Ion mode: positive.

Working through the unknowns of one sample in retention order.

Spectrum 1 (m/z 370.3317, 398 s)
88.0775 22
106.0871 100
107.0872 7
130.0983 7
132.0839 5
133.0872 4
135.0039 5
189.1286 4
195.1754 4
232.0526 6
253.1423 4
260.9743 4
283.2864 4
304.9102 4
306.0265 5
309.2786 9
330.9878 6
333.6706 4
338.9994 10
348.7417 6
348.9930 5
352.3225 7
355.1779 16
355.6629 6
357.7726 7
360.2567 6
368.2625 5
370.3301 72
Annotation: Composition C22H44NO3+; not identified further.

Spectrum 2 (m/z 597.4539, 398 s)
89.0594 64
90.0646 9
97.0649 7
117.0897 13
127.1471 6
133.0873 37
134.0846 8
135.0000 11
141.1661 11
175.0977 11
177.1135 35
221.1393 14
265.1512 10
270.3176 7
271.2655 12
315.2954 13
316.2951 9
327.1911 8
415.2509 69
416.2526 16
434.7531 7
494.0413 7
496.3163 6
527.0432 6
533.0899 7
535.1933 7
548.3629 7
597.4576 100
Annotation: Ion formula probably C31H65O10+. A better scan would help confirm this.

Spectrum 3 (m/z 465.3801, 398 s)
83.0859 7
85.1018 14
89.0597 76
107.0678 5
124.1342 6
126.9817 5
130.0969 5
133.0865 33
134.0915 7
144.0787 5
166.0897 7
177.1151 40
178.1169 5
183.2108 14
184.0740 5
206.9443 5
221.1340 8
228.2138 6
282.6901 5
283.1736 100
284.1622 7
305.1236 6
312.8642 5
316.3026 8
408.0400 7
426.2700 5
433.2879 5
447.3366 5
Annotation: Likely formula C25H52O7 ([M+H]+, ion C25H53O7+). Class: Organooxygen compounds. A better scan would help confirm this. Estimated probability 0.87.

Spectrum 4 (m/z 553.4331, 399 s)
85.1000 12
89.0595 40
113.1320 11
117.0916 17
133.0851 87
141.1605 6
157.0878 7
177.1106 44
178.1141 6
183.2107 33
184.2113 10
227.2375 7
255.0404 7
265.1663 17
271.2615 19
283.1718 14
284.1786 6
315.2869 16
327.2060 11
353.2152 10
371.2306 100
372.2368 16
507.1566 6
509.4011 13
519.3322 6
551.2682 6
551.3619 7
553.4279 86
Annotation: Ion formula probably C29H61O9+. A better scan would help confirm this.

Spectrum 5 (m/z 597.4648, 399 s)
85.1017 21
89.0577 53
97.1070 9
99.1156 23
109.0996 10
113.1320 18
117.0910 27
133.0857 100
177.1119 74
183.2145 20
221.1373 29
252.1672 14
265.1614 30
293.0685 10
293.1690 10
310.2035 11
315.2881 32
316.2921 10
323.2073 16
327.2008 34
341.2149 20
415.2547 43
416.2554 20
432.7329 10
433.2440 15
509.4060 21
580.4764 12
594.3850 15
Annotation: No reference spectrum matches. Formula: undetermined. Fragments with one fitting formula: 133.0857 C6H13O3+, 117.0910 C6H13O2+, 113.1320 C8H17+, 85.1017 C6H13+. Possible markers: 133.0857 (polyethylene glycol unit).

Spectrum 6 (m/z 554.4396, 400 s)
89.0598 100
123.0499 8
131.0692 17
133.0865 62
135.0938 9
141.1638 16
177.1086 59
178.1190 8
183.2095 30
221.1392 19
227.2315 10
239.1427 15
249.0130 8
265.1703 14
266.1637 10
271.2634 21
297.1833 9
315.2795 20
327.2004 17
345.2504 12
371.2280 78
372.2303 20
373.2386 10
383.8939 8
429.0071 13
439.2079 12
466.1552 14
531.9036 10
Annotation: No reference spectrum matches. Formula: undetermined. Fragments with one fitting formula: 141.1638 C10H21+, 89.0598 C4H9O2+. Possible markers: 89.0598 (polyethylene glycol unit).

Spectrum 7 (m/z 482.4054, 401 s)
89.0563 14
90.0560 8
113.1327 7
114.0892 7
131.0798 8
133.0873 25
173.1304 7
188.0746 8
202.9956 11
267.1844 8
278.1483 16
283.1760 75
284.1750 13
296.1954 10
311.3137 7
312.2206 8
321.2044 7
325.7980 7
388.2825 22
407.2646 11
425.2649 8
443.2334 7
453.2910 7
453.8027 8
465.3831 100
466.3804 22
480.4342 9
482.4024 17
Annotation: Composition C25H56NO7+; not identified further. A better scan would help confirm this.

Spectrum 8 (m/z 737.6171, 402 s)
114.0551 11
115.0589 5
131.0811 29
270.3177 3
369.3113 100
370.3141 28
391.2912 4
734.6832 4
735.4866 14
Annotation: Ion formula probably C42H81N4O6+. Estimated probability 0.87.
